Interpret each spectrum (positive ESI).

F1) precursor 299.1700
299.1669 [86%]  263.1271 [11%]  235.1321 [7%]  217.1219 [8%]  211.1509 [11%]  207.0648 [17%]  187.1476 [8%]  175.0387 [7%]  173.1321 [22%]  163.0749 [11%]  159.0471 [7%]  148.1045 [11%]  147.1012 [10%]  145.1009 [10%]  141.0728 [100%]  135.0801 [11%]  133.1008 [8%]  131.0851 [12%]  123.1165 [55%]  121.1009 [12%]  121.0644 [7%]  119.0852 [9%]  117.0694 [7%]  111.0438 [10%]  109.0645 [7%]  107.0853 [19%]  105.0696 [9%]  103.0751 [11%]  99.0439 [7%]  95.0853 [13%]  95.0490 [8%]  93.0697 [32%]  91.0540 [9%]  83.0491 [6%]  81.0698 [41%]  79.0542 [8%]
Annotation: By mass alone: 147.1012 C7H15O3+, 103.0751 C5H11O2+, 99.0439 C5H7O2+, 95.0853 C7H11+, 95.0490 C6H7O+, 93.0697 C7H9+, 91.0540 C7H7+, 83.0491 C5H7O+, 81.0698 C6H9+, 79.0542 C6H7+. RT = 4.4 min

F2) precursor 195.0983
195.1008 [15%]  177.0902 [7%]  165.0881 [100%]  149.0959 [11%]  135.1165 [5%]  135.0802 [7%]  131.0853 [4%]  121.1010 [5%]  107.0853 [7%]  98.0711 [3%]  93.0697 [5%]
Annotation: C11H15O3+; most likely C11H14O3 as [M+H]+. No structure assigned. RT = 4.4 min

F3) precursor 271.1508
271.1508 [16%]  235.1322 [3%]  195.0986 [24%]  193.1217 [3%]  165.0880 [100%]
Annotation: C12H24NaO5+; most likely C12H24O5 as [M+Na]+. No structure assigned. Another ion of the same compound would help confirm this. RT = 4.4 min.
Peak formulas, by exact mass: 165.0880 C8H14NaO2+; 195.0986 C9H16NaO3+ loss of C3H8O2; 271.1508 precursor

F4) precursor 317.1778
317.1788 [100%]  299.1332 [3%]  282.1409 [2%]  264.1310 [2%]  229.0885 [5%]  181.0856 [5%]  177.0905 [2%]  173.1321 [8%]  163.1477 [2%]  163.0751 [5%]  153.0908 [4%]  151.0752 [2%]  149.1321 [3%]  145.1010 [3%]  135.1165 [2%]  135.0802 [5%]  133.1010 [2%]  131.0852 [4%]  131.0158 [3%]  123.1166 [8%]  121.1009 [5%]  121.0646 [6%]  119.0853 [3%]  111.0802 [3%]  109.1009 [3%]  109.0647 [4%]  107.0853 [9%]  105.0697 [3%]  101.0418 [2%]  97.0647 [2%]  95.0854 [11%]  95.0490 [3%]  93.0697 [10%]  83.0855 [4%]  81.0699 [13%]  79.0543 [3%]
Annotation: Mass differences fit H2O + NH3 to 282.1409. By mass alone: 173.1321 C13H17+, 163.1477 C12H19+, 153.0908 C9H13O2+, 149.1321 C11H17+, 135.1165 C10H15+, 131.0852 C10H11+, 123.1166 C9H15+, 119.0853 C9H11+, 111.0802 C7H11O+, 109.1009 C8H13+, 109.0647 C7H9O+, 107.0853 C8H11+, 105.0697 C8H9+, 97.0647 C6H9O+, 95.0854 C7H11+, 95.0490 C6H7O+, 93.0697 C7H9+, 83.0855 C6H11+, 81.0699 C6H9+, 79.0543 C6H7+. Formula candidates: C16H29O4S+ (100% of fragment height). RT = 4.4 min

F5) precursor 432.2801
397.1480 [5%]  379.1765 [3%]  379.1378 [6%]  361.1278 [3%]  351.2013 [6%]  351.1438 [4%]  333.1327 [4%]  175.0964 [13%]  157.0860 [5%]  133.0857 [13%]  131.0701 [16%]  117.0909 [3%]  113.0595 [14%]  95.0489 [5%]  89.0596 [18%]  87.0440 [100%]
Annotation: Likely Nonaethylene glycol, OCCOCCOCCOCCOCCOCCOCCOCCOCCO (C18H38O10, [M+NH4]+). Likely class: Organooxygen compounds. RT = 4.4 min.
Peak formulas, by exact mass: 87.0440 C4H7O2+; 89.0596 C4H9O2+ from *CCOCCO; 95.0489 C6H7O+; 113.0595 C6H9O2+; 131.0701 C6H11O3+; 157.0860 C8H13O3+; 175.0964 C8H15O4+; 351.2013 C16H31O8+ loss of C2H11NO2
Structure candidates for C18H38O10 [M+NH4]+, most likely first: Nonaethylene glycol, OCCOCCOCCOCCOCCOCCOCCOCCOCCO 77%; not listed 23%

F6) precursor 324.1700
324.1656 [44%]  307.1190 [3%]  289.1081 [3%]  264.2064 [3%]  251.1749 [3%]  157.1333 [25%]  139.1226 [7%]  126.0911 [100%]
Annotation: Formula candidates: C19H22N3O2+ (58% of fragment height). Top candidate: [M+H]+ of C19H21N3O2. If C19H22N3O2+: fragments: 139.1226 C8H15N2+, 126.0911 C7H12NO+. RT = 4.5 min

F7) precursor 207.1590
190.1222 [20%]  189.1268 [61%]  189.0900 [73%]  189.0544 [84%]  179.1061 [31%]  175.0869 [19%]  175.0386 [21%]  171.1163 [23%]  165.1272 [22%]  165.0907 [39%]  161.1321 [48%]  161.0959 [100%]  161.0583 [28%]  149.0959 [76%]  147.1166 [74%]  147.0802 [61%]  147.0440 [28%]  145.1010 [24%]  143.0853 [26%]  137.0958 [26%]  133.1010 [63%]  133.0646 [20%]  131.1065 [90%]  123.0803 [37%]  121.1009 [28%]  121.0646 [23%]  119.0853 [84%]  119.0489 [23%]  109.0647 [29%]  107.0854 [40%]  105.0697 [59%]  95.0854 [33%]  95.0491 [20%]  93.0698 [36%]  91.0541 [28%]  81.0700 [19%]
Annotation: C10H23O4+; most likely C10H22O4 as [M+H]+. No structure assigned. RT = 4.5 min

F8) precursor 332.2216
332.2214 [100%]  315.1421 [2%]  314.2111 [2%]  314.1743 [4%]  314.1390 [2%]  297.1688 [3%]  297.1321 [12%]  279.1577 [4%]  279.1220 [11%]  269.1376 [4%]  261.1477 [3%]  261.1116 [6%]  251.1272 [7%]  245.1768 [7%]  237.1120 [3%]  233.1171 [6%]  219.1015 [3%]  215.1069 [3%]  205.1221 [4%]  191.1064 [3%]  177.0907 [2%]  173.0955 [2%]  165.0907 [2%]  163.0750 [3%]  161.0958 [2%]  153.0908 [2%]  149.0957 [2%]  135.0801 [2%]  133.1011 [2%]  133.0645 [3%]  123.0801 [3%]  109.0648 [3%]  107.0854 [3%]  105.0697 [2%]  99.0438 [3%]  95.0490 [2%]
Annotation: Tentative composition C20H30NO3+. RT = 4.6 min.
Peak formulas, by exact mass: 95.0490 C6H7O+; 99.0438 C5H7O2+; 105.0697 C8H9+; 107.0854 C8H11+; 109.0648 C7H9O+; 123.0801 C8H11O+; 133.0645 C9H9O+; 135.0801 C9H11O+; 149.0957 C10H13O+; 153.0908 C9H13O2+; 161.0958 C11H13O+; 163.0750 C10H11O2+; 165.0907 C10H13O2+; 173.0955 C12H13O+; 177.0907 C11H13O2+; 191.1064 C12H15O2+; 205.1221 C13H17O2+; 215.1069 C14H15O2+; 219.1015 C13H15O3+; 233.1171 C14H17O3+ loss of C6H13N; 245.1768 C16H23NO+•; 261.1477 C16H21O3+ loss of C4H9N; 314.2111 C20H28NO2+ loss of H2O; 332.2214 precursor

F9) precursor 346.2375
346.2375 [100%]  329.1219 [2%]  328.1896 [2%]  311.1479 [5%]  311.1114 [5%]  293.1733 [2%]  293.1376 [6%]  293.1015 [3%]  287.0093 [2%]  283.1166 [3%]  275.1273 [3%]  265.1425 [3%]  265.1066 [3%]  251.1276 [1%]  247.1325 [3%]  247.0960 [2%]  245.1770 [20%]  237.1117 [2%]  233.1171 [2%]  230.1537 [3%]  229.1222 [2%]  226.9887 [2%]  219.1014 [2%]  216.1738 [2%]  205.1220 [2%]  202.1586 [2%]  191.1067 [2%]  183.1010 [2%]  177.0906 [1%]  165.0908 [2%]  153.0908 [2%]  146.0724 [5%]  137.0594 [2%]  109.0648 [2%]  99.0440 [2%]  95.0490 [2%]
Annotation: By mass alone: 165.0908 C10H13O2+, 153.0908 C9H13O2+, 109.0648 C7H9O+, 99.0440 C5H7O2+, 95.0490 C6H7O+. RT = 4.6 min

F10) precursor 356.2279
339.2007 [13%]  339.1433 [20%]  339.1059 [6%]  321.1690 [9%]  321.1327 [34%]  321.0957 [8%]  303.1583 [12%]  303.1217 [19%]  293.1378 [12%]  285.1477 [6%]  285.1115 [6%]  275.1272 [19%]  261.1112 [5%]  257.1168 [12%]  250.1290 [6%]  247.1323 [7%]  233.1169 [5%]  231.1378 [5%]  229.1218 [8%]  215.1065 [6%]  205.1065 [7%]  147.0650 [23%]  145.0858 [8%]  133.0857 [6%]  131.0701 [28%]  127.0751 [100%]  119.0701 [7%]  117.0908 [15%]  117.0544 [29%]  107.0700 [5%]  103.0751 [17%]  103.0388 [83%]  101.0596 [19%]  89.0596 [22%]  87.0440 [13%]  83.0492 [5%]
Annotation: C15H34NO8+; most likely C15H30O8 as [M+NH4]+. No structure assigned. RT = 4.6 min.
Peak formulas, by exact mass: 83.0492 C5H7O+; 87.0440 C4H7O2+; 89.0596 C4H9O2+; 101.0596 C5H9O2+; 103.0388 C4H7O3+; 103.0751 C5H11O2+; 107.0700 C4H11O3+; 117.0544 C5H9O3+; 117.0908 C6H13O2+; 119.0701 C5H11O3+; 127.0751 C7H11O2+; 131.0701 C6H11O3+; 147.0650 C6H11O4+; 339.2007 C15H31O8+ loss of NH3

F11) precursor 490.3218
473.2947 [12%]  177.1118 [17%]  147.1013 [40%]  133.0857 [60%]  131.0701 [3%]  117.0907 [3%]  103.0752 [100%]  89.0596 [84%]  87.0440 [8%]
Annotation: Likely COCCOCCOCCOCCOCCOCCOCCOCCOCCOCCO (C21H44O11, [M+NH4]+). Likely class: Organooxygen compounds. RT = 4.6 min.
Peak formulas, by exact mass: 87.0440 C4H7O2+; 89.0596 C4H9O2+; 103.0752 C5H11O2+ from *CCOCCOC; 147.1013 C7H15O3+ from *CCOCCOCCOC; 177.1118 C8H17O4+; 473.2947 C21H45O11+ loss of NH3
Structure candidates for C21H44O11 [M+NH4]+, most likely first: COCCOCCOCCOCCOCCOCCOCCOCCOCCOCCO 75%; not listed 25%

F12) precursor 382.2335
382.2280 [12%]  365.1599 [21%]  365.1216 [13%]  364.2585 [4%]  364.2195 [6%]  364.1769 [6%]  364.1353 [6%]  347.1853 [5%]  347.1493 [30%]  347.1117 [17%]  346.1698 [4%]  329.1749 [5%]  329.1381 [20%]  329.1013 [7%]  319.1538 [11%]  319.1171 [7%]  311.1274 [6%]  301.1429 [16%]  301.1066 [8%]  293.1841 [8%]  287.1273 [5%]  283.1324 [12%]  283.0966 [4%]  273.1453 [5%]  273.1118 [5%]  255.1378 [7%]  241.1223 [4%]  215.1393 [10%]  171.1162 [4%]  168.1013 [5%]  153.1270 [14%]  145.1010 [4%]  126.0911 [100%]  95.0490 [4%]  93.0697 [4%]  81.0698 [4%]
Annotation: By mass alone: 153.1270 C10H17O+, 126.0911 C7H12NO+. Formula candidates: C19H32N3O5+ (27% of fragment height); C17H37NO6P+ (33% of fragment height). RT = 4.6 min

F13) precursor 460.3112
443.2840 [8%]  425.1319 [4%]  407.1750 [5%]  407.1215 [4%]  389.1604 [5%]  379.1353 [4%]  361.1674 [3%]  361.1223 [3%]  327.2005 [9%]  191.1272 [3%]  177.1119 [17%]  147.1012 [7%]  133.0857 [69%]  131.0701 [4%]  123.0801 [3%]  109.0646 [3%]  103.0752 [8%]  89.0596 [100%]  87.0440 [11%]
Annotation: C20H46NO10+; most likely C20H42O10 as [M+NH4]+. No structure assigned. Likely class: Organooxygen compounds. This scan alone may not settle the call. RT = 4.6 min.
Peak formulas, by exact mass: 87.0440 C4H7O2+; 89.0596 C4H9O2+; 103.0752 C5H11O2+; 147.1012 C7H15O3+; 177.1119 C8H17O4+; 327.2005 C14H31O8+; 443.2840 C20H43O10+ loss of NH3

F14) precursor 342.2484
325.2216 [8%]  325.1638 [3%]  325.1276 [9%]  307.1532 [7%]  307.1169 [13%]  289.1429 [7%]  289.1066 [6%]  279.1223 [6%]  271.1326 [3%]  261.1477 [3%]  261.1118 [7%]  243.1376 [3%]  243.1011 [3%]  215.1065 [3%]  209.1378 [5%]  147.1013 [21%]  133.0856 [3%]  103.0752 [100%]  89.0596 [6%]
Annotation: [M+NH4]+ of C15H32O7; a weak lead is CCOCCOCCOCCOCCOCCOCCOC or something close to it. Likely class: Organooxygen compounds. RT = 4.6 min.
Peak formulas, by exact mass: 89.0596 C4H9O2+; 103.0752 C5H11O2+; 147.1013 C7H15O3+; 209.1378 C9H21O5+; 325.2216 C15H33O7+ loss of NH3
Structure candidates for C15H32O7 [M+NH4]+, most likely first: CCOCCOCCOCCOCCOCCOCCOC 41%; not listed 59%

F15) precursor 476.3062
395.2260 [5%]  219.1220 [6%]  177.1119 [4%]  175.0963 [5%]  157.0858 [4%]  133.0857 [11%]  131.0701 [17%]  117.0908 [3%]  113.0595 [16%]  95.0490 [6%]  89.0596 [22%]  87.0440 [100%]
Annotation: Likely decaethylene glycol, OCCOCCOCCOCCOCCOCCOCCOCCOCCOCCO (C20H42O11, [M+NH4]+). Likely class: Organooxygen compounds. RT = 4.7 min.
Peak formulas, by exact mass: 87.0440 C4H7O2+; 89.0596 C4H9O2+ from *CCOCCO; 95.0490 C6H7O+; 113.0595 C6H9O2+; 131.0701 C6H11O3+; 175.0963 C8H15O4+; 177.1119 C8H17O4+ from *CCOCCOCCOCCO; 219.1220 C10H19O5+; 395.2260 C18H35O9+ loss of C2H11NO2
Structure candidates for C20H42O11 [M+NH4]+, most likely first: decaethylene glycol, OCCOCCOCCOCCOCCOCCOCCOCCOCCOCCO 73%; COC(COCCOCCOCCOCCOCCOCCOCCOCCO)OC 3%; not listed 24%
